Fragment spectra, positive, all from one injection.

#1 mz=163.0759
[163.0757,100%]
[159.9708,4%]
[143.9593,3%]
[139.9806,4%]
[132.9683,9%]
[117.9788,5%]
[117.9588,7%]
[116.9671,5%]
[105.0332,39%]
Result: Best ion formula, uncertain: C10H11O2+. tR 12.2 min.
Possible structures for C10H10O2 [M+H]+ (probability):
  Allyl benzoate, C=CCOC(=O)c1ccccc1, p=0.28
  something else, p=0.72
Assigned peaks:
  105.0332 = C7H5O+ loss of C3H6O
  163.0757 = precursor

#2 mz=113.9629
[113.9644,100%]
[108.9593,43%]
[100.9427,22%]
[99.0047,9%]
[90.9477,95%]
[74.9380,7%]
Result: Likely inorganic or metal-containing ion. tR 11.9 min.

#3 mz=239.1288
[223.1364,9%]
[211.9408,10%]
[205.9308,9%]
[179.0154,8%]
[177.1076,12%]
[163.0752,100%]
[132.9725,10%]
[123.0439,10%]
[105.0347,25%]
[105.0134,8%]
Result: C13H19O4+; most likely C13H18O4 as [M+H]+. No structure assigned. A better scan would help confirm this. tR 12.9 min.
Possible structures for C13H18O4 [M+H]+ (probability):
  1-(2-hydroxypropoxy)propan-2-yl benzoate, CC(O)COCC(C)OC(=O)c1ccccc1, p=0.29
  3-(3-hydroxypropoxy)propyl benzoate, O=C(OCCCOCCCO)c1ccccc1, p=0.10
  2-(2-hydroxypropoxy)propyl benzoate, CC(O)COC(C)COC(=O)c1ccccc1, p=0.05
  1-(1-hydroxypropan-2-yloxy)propan-2-yl benzoate, CC(CO)OCC(C)OC(=O)c1ccccc1, p=0.05
  2-(1-hydroxypropan-2-yloxy)propyl benzoate, CC(CO)OC(C)COC(=O)c1ccccc1, p=0.03
  something else, p=0.48
Assigned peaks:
  123.0439 = C7H7O2+
  163.0752 = C10H11O2+ loss of C3H8O2

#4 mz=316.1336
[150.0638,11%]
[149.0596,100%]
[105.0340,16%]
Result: Formula candidates: C21H18NO2+ 0.81. Assuming C21H18NO2+: assigned ions: 149.0596 C9H9O2+, 105.0340 C7H5O+. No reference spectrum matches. tR 12.5 min.

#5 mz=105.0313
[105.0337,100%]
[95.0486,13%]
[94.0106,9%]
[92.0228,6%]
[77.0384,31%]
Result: Best ion formula, uncertain: C7H5O+. tR 12.0 min.
Assigned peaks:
  77.0384 = C6H5+ loss of CO
  105.0337 = precursor

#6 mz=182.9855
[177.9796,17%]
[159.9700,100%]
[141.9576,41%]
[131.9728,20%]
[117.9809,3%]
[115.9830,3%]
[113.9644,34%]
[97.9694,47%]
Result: Likely inorganic or metal-containing ion. tR 11.9 min.

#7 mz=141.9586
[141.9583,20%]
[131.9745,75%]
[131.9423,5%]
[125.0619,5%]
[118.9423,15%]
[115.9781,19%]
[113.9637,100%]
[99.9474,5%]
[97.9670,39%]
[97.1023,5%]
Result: Likely inorganic or metal-containing ion. tR 12.1 min.

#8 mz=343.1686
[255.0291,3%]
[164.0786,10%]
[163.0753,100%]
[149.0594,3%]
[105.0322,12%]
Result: Formula candidates: C24H23O2+ 0.08. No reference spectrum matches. tR 12.0 min.

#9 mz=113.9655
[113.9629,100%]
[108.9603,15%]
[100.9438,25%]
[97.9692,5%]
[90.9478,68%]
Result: Likely inorganic or metal-containing ion. A better scan would help confirm this. tR 12.1 min.

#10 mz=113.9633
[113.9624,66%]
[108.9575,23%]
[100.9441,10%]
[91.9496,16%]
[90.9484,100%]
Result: Likely iron adduct ion: FeC2H4NO+. A better scan would help confirm this. tR 12.6 min.

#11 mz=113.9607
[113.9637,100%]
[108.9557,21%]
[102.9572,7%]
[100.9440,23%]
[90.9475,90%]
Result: Likely inorganic or metal-containing ion. A better scan would help confirm this. tR 12.2 min.

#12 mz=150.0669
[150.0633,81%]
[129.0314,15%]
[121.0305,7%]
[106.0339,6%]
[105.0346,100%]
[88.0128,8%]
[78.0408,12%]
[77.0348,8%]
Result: Best ion formula, uncertain: C7H8N3O+. A better scan would help confirm this. tR 12.3 min.

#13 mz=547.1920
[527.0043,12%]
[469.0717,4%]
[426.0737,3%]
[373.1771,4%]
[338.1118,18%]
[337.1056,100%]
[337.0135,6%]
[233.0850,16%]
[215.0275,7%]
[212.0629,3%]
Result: Best ion formula, uncertain: C30H31N2O6S+. A better scan would help confirm this. tR 12.8 min.
Assigned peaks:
  215.0275 = C11H7N2OS+
  233.0850 = C10H17O4S+
  337.1056 = C24H17S+

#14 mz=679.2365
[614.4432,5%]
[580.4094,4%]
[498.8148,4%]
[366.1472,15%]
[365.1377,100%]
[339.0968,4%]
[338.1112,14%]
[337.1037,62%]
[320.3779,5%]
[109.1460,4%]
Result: Formula candidates: C32H43N2O10S2+ 0.09. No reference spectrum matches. tR 12.5 min.

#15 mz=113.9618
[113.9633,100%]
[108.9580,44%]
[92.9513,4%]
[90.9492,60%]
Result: Likely inorganic or metal-containing ion. tR 12.9 min.

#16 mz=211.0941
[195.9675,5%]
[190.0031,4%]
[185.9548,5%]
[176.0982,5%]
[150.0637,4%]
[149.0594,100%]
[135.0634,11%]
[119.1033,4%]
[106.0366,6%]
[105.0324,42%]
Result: Best ion formula, uncertain: C9H16NaO4+. A better scan would help confirm this. tR 12.1 min.

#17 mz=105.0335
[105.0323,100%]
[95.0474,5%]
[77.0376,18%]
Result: Composition C7H5O+; not identified further. A better scan would help confirm this. tR 12.0 min.

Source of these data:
Source: Homo sapiens
Instrument: maXis
Preparation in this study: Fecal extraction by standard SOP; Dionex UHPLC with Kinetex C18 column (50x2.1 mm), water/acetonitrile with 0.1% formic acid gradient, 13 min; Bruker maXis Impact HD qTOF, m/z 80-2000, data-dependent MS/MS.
This injection: material: feces
Data set: Danone fermentation study
Keywords: fecal, fermentation, fermented foods
